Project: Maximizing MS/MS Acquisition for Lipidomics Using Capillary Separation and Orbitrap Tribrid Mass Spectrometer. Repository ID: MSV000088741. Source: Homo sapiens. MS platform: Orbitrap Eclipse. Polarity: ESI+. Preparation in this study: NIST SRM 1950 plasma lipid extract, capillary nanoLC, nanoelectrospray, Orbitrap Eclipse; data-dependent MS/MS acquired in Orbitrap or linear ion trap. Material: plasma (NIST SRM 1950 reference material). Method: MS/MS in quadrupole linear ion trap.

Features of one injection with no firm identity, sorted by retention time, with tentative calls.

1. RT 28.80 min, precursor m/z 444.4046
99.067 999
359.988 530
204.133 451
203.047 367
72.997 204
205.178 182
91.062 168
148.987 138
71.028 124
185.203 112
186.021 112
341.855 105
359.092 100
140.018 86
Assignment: Composition C26H54NO4+; not identified further. A better scan would help confirm this. Some main peaks are unassigned, so the spectrum may be mixed.

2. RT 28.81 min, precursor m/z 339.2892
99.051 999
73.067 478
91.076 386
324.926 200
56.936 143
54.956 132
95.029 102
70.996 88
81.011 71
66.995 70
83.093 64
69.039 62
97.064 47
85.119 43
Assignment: Best ion formula, uncertain: C21H39O3+. A better scan would help confirm this. Some main peaks are unassigned, so the spectrum may be mixed.

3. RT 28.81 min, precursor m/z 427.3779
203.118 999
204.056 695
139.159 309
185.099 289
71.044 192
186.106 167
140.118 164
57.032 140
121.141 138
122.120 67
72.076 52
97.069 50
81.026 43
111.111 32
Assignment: Composition C26H51O4+; not identified further. A better scan would help confirm this. Some main peaks are unassigned, so the spectrum may be mixed.

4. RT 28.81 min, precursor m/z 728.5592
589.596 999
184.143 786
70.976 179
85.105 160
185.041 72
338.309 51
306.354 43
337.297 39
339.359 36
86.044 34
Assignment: Best ion formula, uncertain: C41H79NO7P+. A better scan would help confirm this. Some main peaks are unassigned, so the spectrum may be mixed.

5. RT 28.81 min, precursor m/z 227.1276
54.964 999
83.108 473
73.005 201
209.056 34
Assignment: Composition C12H19O4+; not identified further. A better scan would help confirm this. Some main peaks are unassigned, so the spectrum may be mixed.

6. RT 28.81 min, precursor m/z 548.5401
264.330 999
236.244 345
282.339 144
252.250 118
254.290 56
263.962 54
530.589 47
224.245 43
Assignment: Composition C36H70NO2+; not identified further. A better scan would help confirm this. Some main peaks are unassigned, so the spectrum may be mixed.

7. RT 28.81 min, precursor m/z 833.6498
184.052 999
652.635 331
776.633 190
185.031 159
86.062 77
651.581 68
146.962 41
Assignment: Ion C47H91N2NaO6P+, likely [M+Na]+ of C47H91N2O6P; structure open. Likely class: Sphingolipids. A better scan would help confirm this.

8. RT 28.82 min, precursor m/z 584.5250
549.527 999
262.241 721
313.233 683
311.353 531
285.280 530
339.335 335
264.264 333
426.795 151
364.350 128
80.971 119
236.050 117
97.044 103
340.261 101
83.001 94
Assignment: Best ion formula, uncertain: C35H70NO5+.

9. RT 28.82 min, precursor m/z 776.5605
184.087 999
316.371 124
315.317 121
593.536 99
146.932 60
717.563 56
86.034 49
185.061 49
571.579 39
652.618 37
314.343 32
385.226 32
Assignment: Best ion formula, uncertain: C45H79NO7P+. A better scan would help confirm this.
Annotated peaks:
  184.087 C13H12O+•

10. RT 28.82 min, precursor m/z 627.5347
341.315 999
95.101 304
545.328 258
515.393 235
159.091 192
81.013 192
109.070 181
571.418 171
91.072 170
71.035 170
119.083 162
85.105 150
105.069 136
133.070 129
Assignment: No formula scored well. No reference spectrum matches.

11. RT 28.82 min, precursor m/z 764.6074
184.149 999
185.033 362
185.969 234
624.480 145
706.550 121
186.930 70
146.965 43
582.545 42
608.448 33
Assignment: Best ion formula, uncertain: C42H85NO8P+. The selected precursor is its M+2 isotope peak.

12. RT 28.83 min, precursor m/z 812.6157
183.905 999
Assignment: Best ion formula, uncertain: C46H87NO8P+. Some main peaks are unassigned, so the spectrum may be mixed.

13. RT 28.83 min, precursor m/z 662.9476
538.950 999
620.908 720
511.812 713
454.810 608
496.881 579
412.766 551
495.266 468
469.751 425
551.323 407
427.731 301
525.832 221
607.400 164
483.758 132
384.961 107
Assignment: Reads as inorganic or metal-containing ion.

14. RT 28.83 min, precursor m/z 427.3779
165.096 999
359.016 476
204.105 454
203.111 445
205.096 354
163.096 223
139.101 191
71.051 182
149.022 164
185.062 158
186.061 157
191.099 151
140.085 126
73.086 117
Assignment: Composition C26H51O4+; not identified further. A better scan would help confirm this. Some main peaks are unassigned, so the spectrum may be mixed.

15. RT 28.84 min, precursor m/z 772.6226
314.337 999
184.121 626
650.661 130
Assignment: Best ion formula, uncertain: C44H87NO7P+. Some main peaks are unassigned, so the spectrum may be mixed.
